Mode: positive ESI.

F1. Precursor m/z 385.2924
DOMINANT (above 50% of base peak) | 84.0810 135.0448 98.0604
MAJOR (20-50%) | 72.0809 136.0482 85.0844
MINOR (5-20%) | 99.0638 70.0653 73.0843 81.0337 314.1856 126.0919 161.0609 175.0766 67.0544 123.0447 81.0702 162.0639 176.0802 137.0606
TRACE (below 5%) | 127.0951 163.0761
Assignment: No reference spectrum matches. No confident formula. Small ions: 98.0604 C5H8NO+, 84.0810 C5H10N+, 72.0809 C4H10N+. Possible markers: 84.0810 (lysine or pipecolate immonium). Observed at 13.7 min.

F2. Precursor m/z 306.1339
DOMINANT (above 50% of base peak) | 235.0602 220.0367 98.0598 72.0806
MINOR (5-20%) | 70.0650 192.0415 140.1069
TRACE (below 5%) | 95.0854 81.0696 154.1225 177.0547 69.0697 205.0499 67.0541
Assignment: [M+H]+ of C16H19NO5; a weak lead is COc1c(C=CC(=O)N2CCCC2)cc2c(c1OC)OCO2 or something close to it. Confidence 0.50. Observed at 13.8 min.
Possible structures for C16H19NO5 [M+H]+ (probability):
  COc1c(C=CC(=O)N2CCCC2)cc2c(c1OC)OCO2: 0.28
  COc1cc(C=CC(=O)N2CCCC2)c(OC)c2c1OCO2: 0.28
  something else: 0.44

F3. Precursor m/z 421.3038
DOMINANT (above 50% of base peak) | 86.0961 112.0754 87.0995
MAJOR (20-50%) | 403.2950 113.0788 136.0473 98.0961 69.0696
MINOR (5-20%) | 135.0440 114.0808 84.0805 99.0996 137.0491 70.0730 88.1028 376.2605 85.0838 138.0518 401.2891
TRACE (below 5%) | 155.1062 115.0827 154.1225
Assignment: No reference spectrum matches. No confident formula. Small ions: 112.0754 C6H10NO+, 98.0961 C6H12N+, 86.0961 C5H12N+. Possible markers: 86.0961 (leucine or isoleucine immonium). Observed at 13.8 min.

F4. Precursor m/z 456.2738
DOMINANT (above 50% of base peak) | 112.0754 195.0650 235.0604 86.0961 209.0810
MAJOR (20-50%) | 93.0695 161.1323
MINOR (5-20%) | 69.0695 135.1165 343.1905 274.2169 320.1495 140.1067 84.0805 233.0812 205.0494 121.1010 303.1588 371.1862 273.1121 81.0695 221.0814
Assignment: Tentative composition C27H38NO5+. Confidence 0.83. Observed at 13.8 min.

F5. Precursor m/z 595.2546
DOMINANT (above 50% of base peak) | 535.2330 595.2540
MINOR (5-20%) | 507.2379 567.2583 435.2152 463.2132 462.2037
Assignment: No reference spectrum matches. Formula candidates: C34H35N4O6+ 0.08. Losses from the precursor: CO to 567.2583, C2H4O2 to 535.2330. Observed at 13.8 min.

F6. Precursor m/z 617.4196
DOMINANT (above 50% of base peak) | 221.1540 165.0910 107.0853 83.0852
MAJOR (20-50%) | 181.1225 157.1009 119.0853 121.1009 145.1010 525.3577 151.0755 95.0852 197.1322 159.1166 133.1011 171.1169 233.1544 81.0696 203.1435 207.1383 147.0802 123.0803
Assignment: C40H57O5+; most likely C40H56O5 as [M+H]+. No structure assigned. Likely class: Prenol lipids. Confidence 0.87. Observed at 13.8 min.

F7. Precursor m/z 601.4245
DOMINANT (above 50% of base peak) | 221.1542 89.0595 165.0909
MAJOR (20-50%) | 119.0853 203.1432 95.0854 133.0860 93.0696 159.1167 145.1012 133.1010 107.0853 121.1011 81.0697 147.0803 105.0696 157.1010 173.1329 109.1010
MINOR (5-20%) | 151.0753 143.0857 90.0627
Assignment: The ion is C40H57O4+. Confidence 1.00. Observed at 13.8 min.

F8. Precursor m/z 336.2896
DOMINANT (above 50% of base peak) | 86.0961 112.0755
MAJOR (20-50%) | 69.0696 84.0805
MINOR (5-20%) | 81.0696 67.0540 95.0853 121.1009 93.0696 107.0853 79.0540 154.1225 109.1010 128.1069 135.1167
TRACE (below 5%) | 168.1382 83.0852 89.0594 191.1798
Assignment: A weak lead: FA 16:2;O amide of piperidine, C21H37NO2, [M+H]+. Confidence 0.57. Observed at 13.8 min.

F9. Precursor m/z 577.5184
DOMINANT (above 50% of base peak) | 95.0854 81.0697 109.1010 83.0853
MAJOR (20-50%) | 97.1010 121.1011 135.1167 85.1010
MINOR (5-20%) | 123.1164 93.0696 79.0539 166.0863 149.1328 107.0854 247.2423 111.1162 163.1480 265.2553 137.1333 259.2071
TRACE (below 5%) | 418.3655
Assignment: Tentative composition C37H69O4+. Observed at 13.9 min.

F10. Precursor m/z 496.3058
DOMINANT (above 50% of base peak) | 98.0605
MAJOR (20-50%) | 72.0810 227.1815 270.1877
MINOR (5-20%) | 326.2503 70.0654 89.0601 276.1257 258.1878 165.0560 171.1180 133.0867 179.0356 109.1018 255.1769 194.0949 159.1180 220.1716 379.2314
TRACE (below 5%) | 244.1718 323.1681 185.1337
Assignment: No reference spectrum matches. No confident formula. Small ions: 89.0601 C4H9O2+, 72.0810 C4H10N+, 70.0654 C4H8N+. Possible markers: 89.0601 (polyethylene glycol unit), 70.0654 (proline immonium). Observed at 13.9 min.

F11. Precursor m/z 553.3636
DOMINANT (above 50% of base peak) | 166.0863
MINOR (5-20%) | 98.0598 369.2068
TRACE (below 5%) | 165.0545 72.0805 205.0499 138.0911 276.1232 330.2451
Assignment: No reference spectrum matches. No confident formula. Small ions: 166.0863 C9H12NO2+, 98.0598 C5H8NO+. Observed at 13.9 min.

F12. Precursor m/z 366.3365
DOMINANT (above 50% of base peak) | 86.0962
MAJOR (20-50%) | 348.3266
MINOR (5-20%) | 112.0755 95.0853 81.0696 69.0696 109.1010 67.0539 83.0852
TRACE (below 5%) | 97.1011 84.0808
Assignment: C23H44NO2+; most likely C23H43NO2 as [M+H]+. No structure assigned. Confidence 0.96. Observed at 14.0 min.

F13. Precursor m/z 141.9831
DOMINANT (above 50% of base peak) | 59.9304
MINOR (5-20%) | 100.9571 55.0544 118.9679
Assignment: Likely inorganic or metal-containing ion. Confidence 0.80. Observed at 14.0 min.

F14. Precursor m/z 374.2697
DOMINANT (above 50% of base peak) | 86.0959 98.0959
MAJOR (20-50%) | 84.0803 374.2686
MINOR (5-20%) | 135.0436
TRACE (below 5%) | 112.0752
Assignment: Tentative composition C23H36NO3+. Confidence 0.85. Observed at 14.1 min.
Possible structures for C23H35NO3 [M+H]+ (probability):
  11-(1,3-benzodioxol-5-yl)-1-piperidin-1-ylundecan-1-one, O=C(CCCCCCCCCCc1ccc2c(c1)OCO2)N1CCCCC1: 0.42
  something else: 0.58

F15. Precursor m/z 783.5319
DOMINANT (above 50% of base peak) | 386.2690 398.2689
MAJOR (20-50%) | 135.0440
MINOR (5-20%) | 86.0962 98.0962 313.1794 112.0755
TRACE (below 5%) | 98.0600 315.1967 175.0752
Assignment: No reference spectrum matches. No confident formula. Small ions: 112.0755 C6H10NO+, 98.0962 C6H12N+, 86.0962 C5H12N+. Observed at 14.1 min.

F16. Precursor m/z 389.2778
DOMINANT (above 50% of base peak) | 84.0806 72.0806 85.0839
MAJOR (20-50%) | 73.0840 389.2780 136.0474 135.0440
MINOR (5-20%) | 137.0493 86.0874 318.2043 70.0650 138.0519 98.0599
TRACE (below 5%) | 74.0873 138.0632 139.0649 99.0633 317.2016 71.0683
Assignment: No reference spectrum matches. No confident formula. Small ions: 84.0806 C5H10N+, 72.0806 C4H10N+, 70.0650 C4H8N+. Possible markers: 84.0806 (lysine or pipecolate immonium). Observed at 14.1 min.

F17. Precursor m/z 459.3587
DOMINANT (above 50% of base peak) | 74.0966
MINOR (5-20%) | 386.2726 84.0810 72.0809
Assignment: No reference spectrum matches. Formula candidates: C28H47N2O3+ 0.32. Small ions: 84.0810 C5H10N+, 74.0966 C4H12N+, 72.0809 C4H10N+. Observed at 14.2 min.

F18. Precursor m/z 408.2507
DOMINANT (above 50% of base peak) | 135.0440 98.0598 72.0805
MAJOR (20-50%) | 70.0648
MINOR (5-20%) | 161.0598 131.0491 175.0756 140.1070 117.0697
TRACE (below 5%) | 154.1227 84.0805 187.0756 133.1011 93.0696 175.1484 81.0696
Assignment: C24H35NNaO3+; most likely C24H35NO3 as [M+Na]+. No structure assigned. This ion alone may not settle the call. Confidence 0.88. Observed at 14.2 min.

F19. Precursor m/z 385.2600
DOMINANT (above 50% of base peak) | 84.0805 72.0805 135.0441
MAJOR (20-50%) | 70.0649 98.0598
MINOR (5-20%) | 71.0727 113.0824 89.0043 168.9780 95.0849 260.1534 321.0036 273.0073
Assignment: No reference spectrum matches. Formula candidates: C22H33N4O2+ 0.63. If right, neutral C22H32N4O2, [M+H]+. Small ions: 84.0805 C5H10N+, 72.0805 C4H10N+, 70.0649 C4H8N+. Possible markers: 84.0805 (lysine or pipecolate immonium), 70.0649 (proline immonium). Observed at 14.2 min.

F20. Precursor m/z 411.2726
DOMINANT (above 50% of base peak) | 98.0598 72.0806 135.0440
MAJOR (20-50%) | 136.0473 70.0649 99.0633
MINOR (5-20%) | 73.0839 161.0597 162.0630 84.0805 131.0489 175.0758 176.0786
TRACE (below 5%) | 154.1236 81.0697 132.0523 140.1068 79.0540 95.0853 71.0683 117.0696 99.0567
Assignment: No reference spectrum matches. No confident formula. Small ions: 98.0598 C5H8NO+, 72.0806 C4H10N+, 70.0649 C4H8N+. Possible markers: 70.0649 (proline immonium). Observed at 14.2 min.

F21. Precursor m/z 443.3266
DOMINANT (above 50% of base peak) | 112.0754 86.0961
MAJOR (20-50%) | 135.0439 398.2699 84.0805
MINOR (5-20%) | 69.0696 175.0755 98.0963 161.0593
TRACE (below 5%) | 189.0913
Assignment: Tentative composition C27H43N2O3+. Confidence 0.87. Observed at 14.2 min.

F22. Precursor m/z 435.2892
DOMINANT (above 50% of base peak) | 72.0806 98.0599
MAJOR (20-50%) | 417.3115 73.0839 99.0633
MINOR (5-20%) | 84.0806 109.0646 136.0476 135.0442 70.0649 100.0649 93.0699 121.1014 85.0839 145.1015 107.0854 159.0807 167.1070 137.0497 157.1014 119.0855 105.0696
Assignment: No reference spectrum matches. No confident formula. Small ions: 98.0599 C5H8NO+, 84.0806 C5H10N+, 72.0806 C4H10N+. Possible markers: 84.0806 (lysine or pipecolate immonium). Observed at 14.3 min.

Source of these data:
Source: Piper
MS platform: Orbitrap ID-X
Preparation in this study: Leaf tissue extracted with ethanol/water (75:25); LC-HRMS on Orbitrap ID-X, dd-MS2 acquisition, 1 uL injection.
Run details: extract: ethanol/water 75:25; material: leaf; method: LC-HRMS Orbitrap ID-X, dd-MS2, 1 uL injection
Title: Piper Plants LC-HRMS Screening
